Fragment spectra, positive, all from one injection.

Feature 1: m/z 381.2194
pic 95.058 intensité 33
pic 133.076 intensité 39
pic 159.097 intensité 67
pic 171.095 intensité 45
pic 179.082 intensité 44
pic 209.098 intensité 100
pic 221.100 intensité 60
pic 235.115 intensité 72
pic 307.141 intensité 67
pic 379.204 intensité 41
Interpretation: Best ion formula, uncertain: C23H29N2O3+. A better scan would help confirm this. Retention 282 s.

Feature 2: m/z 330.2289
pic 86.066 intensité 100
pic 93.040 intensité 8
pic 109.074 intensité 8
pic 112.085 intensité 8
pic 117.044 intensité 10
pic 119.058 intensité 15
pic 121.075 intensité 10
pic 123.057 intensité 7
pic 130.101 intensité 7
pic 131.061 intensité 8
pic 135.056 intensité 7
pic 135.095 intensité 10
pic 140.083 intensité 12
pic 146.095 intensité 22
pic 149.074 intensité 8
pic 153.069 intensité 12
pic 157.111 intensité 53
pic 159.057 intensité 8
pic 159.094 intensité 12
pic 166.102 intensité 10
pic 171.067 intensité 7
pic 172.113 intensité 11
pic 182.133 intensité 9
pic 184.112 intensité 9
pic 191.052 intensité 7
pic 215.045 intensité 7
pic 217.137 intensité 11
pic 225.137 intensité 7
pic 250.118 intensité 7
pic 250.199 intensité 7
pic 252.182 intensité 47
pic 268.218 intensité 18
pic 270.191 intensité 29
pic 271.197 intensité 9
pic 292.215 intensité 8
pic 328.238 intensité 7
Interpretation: Neutral losses: C6H6 to 252.182. By mass alone: 171.067 C9H7N4+. No confident formula. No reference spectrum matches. Retention 190 s.

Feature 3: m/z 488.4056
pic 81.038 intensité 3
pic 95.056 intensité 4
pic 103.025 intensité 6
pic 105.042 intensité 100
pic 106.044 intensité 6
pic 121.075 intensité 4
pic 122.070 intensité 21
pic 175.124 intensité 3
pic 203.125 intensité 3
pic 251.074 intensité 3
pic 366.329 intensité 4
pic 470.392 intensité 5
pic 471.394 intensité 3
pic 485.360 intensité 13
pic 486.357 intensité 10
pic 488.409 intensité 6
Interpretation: Candidate ion formulas, none certain: C26H54N3O5+, score 0.16. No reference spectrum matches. Retention 390 s.

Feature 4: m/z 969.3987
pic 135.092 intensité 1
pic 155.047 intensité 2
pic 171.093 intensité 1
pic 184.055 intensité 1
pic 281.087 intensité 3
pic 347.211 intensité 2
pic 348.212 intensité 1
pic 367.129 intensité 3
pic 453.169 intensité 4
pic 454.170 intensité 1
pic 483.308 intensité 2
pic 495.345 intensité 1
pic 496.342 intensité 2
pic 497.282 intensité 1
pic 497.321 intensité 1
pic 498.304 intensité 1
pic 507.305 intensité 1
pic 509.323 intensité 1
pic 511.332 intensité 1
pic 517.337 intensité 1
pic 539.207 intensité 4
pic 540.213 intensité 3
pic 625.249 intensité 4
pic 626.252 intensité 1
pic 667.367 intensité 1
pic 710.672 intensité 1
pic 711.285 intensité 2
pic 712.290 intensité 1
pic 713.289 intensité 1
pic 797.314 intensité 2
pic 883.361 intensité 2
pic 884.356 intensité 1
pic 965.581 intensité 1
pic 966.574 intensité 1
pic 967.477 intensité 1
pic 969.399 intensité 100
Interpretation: Likely formula C44H66O22 ([M+Na]+, ion C44H66NaO22+). A better scan would help confirm this. (p = 0.72). Retention 328 s.
Ranked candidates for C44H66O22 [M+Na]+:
- CC1CC(=O)OC(C)CC(=O)OC(C)CC(=O)OC(C)CC(=O)OC(C)CC(=O)OC(C)CC(=O)OC(C)CC(=O)OC(C)CC(=O)OC(C)CC(=O)OC(C)CC(=O)OC(C)CC(=O)O1 (in silico) 0.13
- other 0.87
Peak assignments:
- 969.399 C44H66NaO22+ precursor
- 883.361 C42H59O20+ loss of C2H7NaO2
- 712.290 C32H49NaO16+•
- 625.249 C30H41O14+
- 517.337 C27H49O9+
- 509.323 C30H46NaO5+
- 507.305 C39H39+
- 497.321 C38H41+
- 495.345 C30H48NaO4+
- 483.308 C28H44NaO5+
- 281.087 C10H17O9+
- 155.047 C9H8NaO+

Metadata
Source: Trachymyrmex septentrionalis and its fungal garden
Mass spectrometer: impact HD
Latitude and longitude as deposited: 34.59 N, 78.45 W
Extract: dichloromethane:methanol 2:1
Material: fungus garden
Data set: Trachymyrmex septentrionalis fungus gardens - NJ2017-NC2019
